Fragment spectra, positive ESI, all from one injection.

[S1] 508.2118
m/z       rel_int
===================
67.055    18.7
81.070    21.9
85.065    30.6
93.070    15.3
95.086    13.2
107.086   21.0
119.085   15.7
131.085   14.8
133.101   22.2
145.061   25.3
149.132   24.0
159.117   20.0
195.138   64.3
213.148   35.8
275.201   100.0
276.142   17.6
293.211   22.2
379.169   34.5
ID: Ranked ion formulas (unconfirmed): C24H34N3O7S+ (score 0.47, explains 100%); C18H35N3NaO12+ (score 0.45, explains 100%). Precursor loses C5H7NO3 to 379.169. Small ions: 159.117 C12H15+, 149.132 C11H17+, 145.061 C5H9N2O3+, 133.101 C10H13+, 131.085 C10H11+, 119.085 C9H11+, 107.086 C8H11+, 95.086 C7H11+, 93.070 C7H9+, 85.065 C5H9O+, 81.070 C6H9+, 67.055 C5H7+. It comes off at 474 s.

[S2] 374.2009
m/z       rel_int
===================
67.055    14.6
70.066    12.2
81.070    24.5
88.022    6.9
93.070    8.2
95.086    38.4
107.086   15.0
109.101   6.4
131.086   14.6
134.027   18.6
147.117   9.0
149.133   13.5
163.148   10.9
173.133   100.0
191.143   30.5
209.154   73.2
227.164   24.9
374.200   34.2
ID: Ranked ion formulas (unconfirmed): C18H32NO5S+ (score 0.54, explains 100%). If right, neutral C18H31NO5S, [M+H]+. Under C18H32NO5S+: peaks explained: 227.164 C13H23O3+, 209.154 C13H21O2+, 191.143 C13H19O+, 173.133 C13H17+, 163.148 C12H19+, 149.133 C11H17+, 147.117 C11H15+, 134.027 C4H8NO2S+, 131.086 C10H11+, 109.101 C8H13+, 107.086 C8H11+, 95.086 C7H11+, 93.070 C7H9+, 88.022 C3H6NS+, 81.070 C6H9+, 70.066 C4H8N+, 67.055 C5H7+. It comes off at 497 s.

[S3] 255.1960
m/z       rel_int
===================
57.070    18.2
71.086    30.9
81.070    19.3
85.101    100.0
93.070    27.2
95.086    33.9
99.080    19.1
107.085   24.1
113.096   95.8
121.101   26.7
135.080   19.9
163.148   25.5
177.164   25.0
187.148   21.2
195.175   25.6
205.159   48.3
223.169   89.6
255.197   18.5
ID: Likely formula C15H26O3 ([M+H]+, ion C15H27O3+). It comes off at 508 s.
Peaks: 57.070 = C4H9+ | 71.086 = C5H11+ | 81.070 = C6H9+ | 85.101 = C6H13+ | 93.070 = C7H9+ | 95.086 = C7H11+ | 99.080 = C6H11O+ | 107.085 = C8H11+ | 113.096 = C7H13O+ | 121.101 = C9H13+ | 135.080 = C9H11O+ | 163.148 = C12H19+ (C3H8O3 lost) | 177.164 = C13H21+ (C2H6O3 lost) | 187.148 = C14H19+ (CH8O3 lost) | 195.175 = C13H23O+ (C2H4O2 lost) | 205.159 = C14H21O+ (CH6O2 lost) | 223.169 = C14H23O2+ (CH4O lost) | 255.197 = C15H27O3+ precursor

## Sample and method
Organism or sample type: Bacteroides thetaiotaomicron
Acquired on: Q Exactive
Study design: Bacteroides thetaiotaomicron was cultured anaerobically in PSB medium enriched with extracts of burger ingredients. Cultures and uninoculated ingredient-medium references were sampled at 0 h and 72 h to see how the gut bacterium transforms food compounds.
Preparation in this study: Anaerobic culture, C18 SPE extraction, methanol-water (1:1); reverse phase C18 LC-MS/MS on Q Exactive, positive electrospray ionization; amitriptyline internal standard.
This injection: method: C18 reverse phase, positive mode, Q Exactive; treatment: Lettuce extract; medium: PSB; extract: C18 SPE, methanol-water (1:1); strain: VPI-5482; time: 0 h
Data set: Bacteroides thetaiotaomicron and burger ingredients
